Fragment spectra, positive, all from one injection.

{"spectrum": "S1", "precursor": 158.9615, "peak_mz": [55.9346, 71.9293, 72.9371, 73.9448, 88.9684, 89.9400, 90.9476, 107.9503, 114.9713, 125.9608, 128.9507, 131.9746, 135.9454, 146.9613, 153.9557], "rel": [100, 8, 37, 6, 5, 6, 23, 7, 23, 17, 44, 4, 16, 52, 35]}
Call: Reads as inorganic or metal-containing ion. Elutes at 3.6 min.

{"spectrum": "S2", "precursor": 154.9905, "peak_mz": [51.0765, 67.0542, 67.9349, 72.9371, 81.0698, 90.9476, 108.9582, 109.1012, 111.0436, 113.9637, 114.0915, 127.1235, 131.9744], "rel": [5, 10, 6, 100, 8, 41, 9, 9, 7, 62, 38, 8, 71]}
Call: Reads as inorganic or metal-containing ion. Elutes at 3.6 min.

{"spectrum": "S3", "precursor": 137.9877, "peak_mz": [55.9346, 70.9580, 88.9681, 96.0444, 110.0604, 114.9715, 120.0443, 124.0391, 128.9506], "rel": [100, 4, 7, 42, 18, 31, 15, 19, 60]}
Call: Reads as inorganic or metal-containing ion. Elutes at 3.6 min.

{"spectrum": "S4", "precursor": 457.1122, "peak_mz": [57.0336, 59.0494, 69.0334, 70.0651, 71.0492, 81.0334, 84.0439, 84.0807, 86.0964, 98.9841, 99.0436, 129.1020, 141.1024, 169.0975, 172.0870, 198.0655, 216.0767, 243.0875, 313.8669, 359.1335, 439.0998, 457.1129], "rel": [7, 7, 13, 100, 10, 9, 8, 16, 15, 10, 6, 17, 11, 16, 14, 8, 14, 36, 6, 23, 53, 31], "annotation": ["C3H5O+", "C3H7O+", "C4H5O+", "C4H8N+", "C4H7O+", "C5H5O+", "C4H6NO+", "C5H10N+", "C5H12N+", "H4O4P+", "C5H7O2+", "C6H13N2O+", "C7H13N2O+", "C8H13N2O2+", "C10H10N3+", "C11H8N3O+", "C11H10N3O2+", "C12H11N4O2+", "", "C17H19N4O5+ (loss of H3PO4)", "C17H20N4O8P+ (loss of H2O)", "precursor"]}
Call: [M+H]+ of C17H21N4O9P, probably flavin mononucleotide, Cc1cc2nc3c(O)nc(=O)nc-3n(CC(O)C(O)C(O)COP(=O)(O)O)c2cc1C. Likely class: Pteridines and derivatives. Elutes at 3.7 min.
Chance of each structure for C17H21N4O9P [M+H]+: flavin mononucleotide, Cc1cc2nc3c(O)nc(=O)nc-3n(CC(O)C(O)C(O)COP(=O)(O)O)c2cc1C: 0.86; Cc1cc2nc3c(=O)[nH]c(=O)nc-3n(CC(O)C(OP(=O)(O)O)C(O)CO)c2cc1C: 0.04; none of these: 0.10

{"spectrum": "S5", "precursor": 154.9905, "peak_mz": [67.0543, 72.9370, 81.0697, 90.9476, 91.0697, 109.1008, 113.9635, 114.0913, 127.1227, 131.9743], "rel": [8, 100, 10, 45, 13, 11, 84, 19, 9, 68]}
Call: Reads as inorganic or metal-containing ion. Elutes at 3.7 min.

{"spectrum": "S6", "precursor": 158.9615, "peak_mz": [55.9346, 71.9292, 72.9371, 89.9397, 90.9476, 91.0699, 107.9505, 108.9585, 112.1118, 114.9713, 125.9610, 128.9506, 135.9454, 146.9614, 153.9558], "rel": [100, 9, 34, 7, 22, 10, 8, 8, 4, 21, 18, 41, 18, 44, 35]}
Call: Reads as inorganic or metal-containing ion. Elutes at 3.7 min.

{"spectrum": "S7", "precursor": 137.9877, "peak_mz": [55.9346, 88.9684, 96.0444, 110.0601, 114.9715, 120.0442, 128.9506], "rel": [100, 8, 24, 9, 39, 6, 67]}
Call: Reads as inorganic or metal-containing ion. Elutes at 3.7 min.

{"spectrum": "S8", "precursor": 461.2545, "precursor_charge": "1+", "peak_mz": [56.0497, 70.0651, 86.0963, 104.0528, 130.0968, 156.1125, 161.9775, 175.1185, 316.6574, 379.3358, 433.2030, 438.0887, 461.2523], "rel": [9, 45, 86, 22, 6, 8, 7, 11, 7, 6, 8, 7, 100], "annotation": ["C3H6N+", "C4H8N+", "C5H12N+", "C4H10NS+", "C5H12N3O+", "C7H14N3O+", "", "C6H15N4O2+", "", "", "", "", "precursor"]}
Call: Likely formula C19H36N6O5S ([M+H]+, ion C19H37N6O5S+). This scan alone may not settle the call. Elutes at 3.8 min.

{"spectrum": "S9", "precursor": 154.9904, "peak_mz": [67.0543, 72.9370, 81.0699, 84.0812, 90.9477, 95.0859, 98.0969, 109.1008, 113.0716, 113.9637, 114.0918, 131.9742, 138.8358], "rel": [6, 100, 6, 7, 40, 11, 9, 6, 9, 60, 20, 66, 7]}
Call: Reads as inorganic or metal-containing ion. Elutes at 3.9 min.

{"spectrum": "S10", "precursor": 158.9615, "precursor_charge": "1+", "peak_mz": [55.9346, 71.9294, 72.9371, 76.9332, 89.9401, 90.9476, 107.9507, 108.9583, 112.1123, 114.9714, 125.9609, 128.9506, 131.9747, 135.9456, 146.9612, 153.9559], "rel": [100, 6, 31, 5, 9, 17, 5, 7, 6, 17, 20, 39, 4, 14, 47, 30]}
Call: Reads as inorganic or metal-containing ion. Elutes at 3.9 min.

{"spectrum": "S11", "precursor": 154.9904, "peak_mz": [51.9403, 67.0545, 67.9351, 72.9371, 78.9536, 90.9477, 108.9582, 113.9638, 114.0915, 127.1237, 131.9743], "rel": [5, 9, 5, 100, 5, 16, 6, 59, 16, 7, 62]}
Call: Reads as inorganic or metal-containing ion. Elutes at 3.9 min.

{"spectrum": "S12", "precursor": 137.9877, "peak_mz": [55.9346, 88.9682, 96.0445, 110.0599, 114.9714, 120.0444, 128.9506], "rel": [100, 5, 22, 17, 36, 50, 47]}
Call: Likely iron adduct ion: FeC4H6N2+. Elutes at 4.0 min.

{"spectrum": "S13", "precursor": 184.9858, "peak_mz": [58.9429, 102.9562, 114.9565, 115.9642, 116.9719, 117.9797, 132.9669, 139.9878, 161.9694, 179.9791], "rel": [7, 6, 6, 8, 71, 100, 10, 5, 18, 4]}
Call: Reads as inorganic or metal-containing ion. Elutes at 4.0 min.

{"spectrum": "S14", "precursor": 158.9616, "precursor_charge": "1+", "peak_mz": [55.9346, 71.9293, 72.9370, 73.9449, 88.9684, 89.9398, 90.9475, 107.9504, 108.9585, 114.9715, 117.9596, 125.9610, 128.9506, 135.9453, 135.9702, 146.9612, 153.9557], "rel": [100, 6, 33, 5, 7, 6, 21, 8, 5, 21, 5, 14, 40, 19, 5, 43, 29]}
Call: Reads as inorganic or metal-containing ion. Elutes at 4.0 min.

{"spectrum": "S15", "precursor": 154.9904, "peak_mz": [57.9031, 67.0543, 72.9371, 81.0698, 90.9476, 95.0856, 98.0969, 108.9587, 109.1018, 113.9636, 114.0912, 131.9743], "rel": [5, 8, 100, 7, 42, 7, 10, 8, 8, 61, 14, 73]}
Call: Reads as inorganic or metal-containing ion. Elutes at 4.0 min.

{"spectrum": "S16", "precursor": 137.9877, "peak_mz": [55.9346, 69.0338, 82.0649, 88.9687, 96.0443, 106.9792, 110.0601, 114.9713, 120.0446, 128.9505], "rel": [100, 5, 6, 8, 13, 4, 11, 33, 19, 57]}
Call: Reads as inorganic or metal-containing ion. Elutes at 4.0 min.

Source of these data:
Source: Mus musculus
Mass spectrometer: Q Exactive
Study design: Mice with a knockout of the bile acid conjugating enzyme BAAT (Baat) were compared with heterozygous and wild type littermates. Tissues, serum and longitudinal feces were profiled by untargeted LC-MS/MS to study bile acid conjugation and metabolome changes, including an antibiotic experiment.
Material: liver
Extract: 70% methanol
Title: BAAT knockout mouse metabolome
